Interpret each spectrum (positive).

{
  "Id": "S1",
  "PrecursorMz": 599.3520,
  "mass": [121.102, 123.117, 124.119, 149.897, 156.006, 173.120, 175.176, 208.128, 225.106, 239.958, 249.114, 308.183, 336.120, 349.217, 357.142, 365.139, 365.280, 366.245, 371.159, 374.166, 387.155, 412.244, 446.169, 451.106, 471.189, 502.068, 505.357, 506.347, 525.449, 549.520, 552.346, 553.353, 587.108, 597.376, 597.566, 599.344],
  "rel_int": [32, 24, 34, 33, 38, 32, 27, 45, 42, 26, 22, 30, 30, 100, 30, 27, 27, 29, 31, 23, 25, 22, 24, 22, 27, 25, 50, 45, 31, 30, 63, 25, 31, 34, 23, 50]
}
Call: Precursor loses CH2O2 to 553.353. By mass alone: 121.102 C9H13+. Formula: undetermined. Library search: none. Retention 365 s.

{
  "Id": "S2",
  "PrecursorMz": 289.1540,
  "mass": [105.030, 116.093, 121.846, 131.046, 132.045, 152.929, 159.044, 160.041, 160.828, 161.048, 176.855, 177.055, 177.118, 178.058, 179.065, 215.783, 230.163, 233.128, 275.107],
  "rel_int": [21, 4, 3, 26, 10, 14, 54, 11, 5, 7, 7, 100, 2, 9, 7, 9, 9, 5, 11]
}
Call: Ion formula probably C12H27NaO4P+. Another ion of the same compound would help confirm this. Much of the strong signal is not assigned to this ion. Retention 349 s.

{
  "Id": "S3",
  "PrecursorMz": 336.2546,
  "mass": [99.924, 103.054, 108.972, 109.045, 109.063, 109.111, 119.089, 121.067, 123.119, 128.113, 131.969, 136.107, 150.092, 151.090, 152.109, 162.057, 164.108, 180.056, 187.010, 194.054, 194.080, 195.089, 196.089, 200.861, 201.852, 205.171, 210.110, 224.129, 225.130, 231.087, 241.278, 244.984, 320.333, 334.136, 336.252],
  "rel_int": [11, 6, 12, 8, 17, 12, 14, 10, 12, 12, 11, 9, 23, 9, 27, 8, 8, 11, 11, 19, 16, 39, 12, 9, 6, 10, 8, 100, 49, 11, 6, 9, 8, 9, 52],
  "assignment": ["", "C8H7+", "", "", "C7H9O+", "", "", "C8H9O+", "C9H15+", "", "", "", "C9H12NO+", "", "C9H14NO+", "C9H8NO2+", "C10H14NO+", "", "", "", "C10H12NO3+", "", "", "", "", "", "", "C12H18NO3+", "", "", "", "", "", "", "C20H34NO3+ (precursor)"]
}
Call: Likely formula C20H33NO3 ([M+H]+, ion C20H34NO3+). Retention 425 s.

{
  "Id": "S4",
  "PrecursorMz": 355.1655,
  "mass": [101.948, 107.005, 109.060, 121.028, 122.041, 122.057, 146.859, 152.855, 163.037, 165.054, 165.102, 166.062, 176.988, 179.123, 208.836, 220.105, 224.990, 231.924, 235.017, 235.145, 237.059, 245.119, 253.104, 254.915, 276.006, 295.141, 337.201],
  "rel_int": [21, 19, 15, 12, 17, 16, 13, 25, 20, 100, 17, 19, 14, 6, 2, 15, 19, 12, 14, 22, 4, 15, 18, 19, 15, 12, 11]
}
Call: Ion formula probably C20H23N2O4+. Much of the strong signal is not assigned to this ion. Retention 229 s.

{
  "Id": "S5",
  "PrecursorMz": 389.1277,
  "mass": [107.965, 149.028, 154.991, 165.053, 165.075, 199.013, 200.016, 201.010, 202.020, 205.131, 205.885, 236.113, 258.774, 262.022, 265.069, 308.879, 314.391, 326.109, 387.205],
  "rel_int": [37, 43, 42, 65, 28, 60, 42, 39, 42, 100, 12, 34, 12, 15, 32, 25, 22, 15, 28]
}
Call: Candidate ion formulas, none certain: C18H21N4O4S+ (80% of fragment height). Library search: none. Retention 237 s.

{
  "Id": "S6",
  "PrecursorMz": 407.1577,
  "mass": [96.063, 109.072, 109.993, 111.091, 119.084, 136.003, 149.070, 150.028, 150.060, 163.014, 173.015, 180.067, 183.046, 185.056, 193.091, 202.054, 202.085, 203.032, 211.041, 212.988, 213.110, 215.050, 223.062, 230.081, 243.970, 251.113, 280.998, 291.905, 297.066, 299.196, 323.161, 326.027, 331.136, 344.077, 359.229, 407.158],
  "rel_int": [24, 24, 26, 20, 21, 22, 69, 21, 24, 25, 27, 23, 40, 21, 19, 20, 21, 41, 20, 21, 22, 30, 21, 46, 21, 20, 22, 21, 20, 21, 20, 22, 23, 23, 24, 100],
  "assignment": ["", "", "", "", "", "", "", "", "", "", "", "C9H10NO3+", "C12H7O2+", "", "", "", "", "", "C13H7O3+", "", "", "", "C11H11O5+", "", "", "", "", "", "", "", "", "", "", "", "", "C21H24N2NaO5+ (precursor)"]
}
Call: [M+Na]+ of C21H24N2O5; best candidate, uncertain: Cc1c(OCC(=O)N2CCC(C(N)=O)CC2)ccc2c3c(c(=O)oc12)CCC3. Class: Coumarins and derivatives. Another ion of the same compound would help confirm this. Retention 248 s.

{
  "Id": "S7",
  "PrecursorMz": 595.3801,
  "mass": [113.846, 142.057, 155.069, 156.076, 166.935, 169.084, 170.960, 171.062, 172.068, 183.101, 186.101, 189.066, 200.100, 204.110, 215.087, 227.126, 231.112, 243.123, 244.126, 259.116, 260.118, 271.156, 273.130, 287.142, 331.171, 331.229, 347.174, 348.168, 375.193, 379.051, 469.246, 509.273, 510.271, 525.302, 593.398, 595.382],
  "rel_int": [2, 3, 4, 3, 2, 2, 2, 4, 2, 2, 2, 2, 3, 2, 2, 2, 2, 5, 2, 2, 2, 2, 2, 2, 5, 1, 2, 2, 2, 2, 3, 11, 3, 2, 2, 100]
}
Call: Ion formula probably C33H55O9+. Retention 379 s.

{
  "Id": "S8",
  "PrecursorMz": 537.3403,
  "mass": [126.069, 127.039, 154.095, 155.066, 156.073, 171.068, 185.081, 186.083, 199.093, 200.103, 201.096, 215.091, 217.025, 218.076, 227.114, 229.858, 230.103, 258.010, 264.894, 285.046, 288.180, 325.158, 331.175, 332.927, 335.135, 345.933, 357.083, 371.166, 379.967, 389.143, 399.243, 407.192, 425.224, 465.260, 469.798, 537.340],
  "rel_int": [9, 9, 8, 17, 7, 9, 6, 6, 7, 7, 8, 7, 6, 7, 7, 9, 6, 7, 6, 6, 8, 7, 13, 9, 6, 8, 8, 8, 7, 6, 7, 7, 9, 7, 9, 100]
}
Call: Ion formula probably C28H50NaO8+. Retention 360 s.

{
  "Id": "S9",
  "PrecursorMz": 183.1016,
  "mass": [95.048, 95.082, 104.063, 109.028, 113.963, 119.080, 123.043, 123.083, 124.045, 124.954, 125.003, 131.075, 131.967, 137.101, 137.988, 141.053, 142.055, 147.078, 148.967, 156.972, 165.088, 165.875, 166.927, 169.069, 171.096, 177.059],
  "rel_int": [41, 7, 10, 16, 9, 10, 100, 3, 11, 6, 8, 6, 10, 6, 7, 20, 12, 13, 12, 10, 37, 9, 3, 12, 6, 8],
  "assignment": ["C6H7O+ (loss of C4H8O2)", "", "", "C6H5O2+ (loss of C4H10O)", "", "", "C7H7O2+ (loss of C3H8O)", "", "", "", "", "", "", "", "", "", "", "", "", "", "", "", "", "", "", ""]
}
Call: Likely formula C10H14O3 ([M+H]+, ion C10H15O3+). Retention 286 s.
Structure candidates for C10H14O3 [M+H]+, most likely first: 15% Phomopone A, CC1CCC2=C(CCC(O)C2=O)O1 | 5% Xylariolide F, Cc1oc(=O)ccc1CCC(C)O | 4% Xylariolide D, CCCC(O)c1ccc(=O)oc1C | 76% not listed

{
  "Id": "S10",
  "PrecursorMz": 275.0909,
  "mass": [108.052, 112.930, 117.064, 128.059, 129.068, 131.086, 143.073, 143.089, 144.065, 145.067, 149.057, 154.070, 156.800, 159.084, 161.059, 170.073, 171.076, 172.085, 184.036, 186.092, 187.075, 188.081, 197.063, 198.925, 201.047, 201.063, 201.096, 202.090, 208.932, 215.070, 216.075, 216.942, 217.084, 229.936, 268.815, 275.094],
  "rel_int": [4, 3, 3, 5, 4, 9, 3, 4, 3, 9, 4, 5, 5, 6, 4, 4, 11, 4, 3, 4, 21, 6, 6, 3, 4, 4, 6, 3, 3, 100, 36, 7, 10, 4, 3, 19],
  "assignment": ["", "", "", "", "", "C10H11+", "", "", "", "C10H9O+", "", "", "", "", "", "", "", "", "", "", "C12H11O2+ (loss of C3H4O3)", "", "", "", "", "", "", "", "", "C13H11O3+ (loss of C2H4O2)", "", "", "", "", "", "C15H15O5+ (precursor)"]
}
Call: Likely formula C15H14O5 ([M+H]+, ion C15H15O5+). This scan alone may not settle the call. Retention 273 s.
Structure candidates for C15H14O5 [M+H]+, most likely first: 27% O=C(O)COc1ccc2c3c(c(=O)oc2c1)CCCC3 | 8% Cc1c(OCC(=O)O)ccc2c3c(c(=O)oc12)CCC3 | 3% 2-[(9-oxo-5,6,7,8-tetrahydroxanthen-3-yl)oxy]acetic acid, O=C(O)COc1ccc2c(=O)c3c(oc2c1)CCCC3 | 62% not listed

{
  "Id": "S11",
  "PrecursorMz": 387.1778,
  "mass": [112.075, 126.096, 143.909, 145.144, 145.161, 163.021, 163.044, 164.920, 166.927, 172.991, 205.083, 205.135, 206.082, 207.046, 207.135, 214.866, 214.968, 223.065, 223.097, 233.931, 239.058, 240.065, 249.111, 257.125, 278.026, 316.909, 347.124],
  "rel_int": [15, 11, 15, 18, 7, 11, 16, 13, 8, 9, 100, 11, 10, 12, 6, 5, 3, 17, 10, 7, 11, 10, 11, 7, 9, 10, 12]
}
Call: By mass alone: 145.161 C9H21O+, 145.144 C6H17N4+. Formula: undetermined. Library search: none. Retention 284 s.

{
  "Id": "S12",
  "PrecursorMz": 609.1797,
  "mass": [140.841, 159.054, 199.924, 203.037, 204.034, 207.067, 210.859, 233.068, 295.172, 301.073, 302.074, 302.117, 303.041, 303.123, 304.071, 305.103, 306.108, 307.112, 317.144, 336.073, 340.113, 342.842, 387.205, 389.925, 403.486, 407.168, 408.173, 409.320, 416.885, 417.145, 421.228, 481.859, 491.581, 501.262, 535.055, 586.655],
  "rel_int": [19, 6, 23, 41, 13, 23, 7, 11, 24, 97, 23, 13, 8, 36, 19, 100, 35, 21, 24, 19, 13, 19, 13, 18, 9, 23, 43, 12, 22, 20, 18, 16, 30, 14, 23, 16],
  "assignment": ["", "", "", "", "", "C11H11O4+", "", "C9H13O7+", "C20H23O2+", "C16H13O6+", "", "", "", "C17H19O5+", "", "C16H17O6+", "", "C23H15O+", "", "", "", "", "", "", "", "C21H27O8+", "", "", "", "C18H25O11+", "", "", "", "", "", ""]
}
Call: Ion formula probably C28H33O15+. Class: Flavonoids. Retention 245 s.

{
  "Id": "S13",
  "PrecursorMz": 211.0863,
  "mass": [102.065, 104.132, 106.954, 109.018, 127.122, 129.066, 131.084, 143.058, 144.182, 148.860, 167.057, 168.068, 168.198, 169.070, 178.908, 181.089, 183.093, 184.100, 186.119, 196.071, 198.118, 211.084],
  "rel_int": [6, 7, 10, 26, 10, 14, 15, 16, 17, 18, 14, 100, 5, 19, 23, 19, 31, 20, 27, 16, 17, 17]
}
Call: Likely formula C13H10N2O ([M+H]+, ion C13H11N2O+). Much of the strong signal is not assigned to this ion. Retention 453 s.

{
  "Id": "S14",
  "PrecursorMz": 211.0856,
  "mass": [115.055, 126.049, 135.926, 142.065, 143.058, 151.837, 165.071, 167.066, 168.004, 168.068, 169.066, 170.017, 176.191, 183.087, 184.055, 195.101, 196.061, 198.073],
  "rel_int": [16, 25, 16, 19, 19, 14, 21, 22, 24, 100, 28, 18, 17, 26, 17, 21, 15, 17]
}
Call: Likely formula C13H10N2O ([M+H]+, ion C13H11N2O+). Retention 411 s.

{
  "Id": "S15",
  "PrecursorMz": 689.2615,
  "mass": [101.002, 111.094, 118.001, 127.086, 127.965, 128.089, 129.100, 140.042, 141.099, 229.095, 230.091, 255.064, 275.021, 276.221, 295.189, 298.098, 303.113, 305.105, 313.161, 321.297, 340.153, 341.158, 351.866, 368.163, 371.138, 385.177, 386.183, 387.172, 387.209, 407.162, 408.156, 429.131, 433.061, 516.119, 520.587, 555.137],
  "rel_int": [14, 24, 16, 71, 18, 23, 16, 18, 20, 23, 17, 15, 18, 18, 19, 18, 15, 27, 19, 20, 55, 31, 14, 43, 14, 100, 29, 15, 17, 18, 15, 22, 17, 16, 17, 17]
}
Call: By mass alone: 111.094 C6H11N2+. Formula: undetermined. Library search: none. Retention 248 s.

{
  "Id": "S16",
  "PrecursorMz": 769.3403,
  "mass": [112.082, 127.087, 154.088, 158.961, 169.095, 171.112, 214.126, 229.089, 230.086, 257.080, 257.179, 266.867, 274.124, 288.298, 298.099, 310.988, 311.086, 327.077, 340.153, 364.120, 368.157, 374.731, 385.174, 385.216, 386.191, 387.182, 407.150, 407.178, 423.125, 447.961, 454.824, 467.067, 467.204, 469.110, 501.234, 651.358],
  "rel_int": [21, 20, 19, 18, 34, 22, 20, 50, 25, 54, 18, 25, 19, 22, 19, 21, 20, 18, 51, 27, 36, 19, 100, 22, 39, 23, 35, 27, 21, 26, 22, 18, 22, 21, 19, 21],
  "assignment": ["", "C6H11N2O+", "C8H12NO2+", "", "", "C8H15N2O2+", "C14H16NO+", "", "C6H16NO8+", "", "C15H21N4+", "", "", "", "C19H12N3O+", "", "", "", "", "C21H18NO5+", "", "", "", "", "", "", "", "", "", "", "", "", "", "", "", "C39H47N4O5+"]
}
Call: [2M+H]+ of C21H24N2O5; a weak lead is Cc1c(OCC(=O)N2CCC(C(N)=O)CC2)ccc2c3c(c(=O)oc12)CCC3 or something close to it. Another ion of the same compound would help confirm this. Retention 249 s.

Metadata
Mass spectrometer: maXis
Run details: method: Bruker maXis qTOF, positive ESI, C18 reversed phase LC-MS/MS; run type: standard; material: natural product library compound MLS000697723
Dataset: NIH Natural Products Library
Accession: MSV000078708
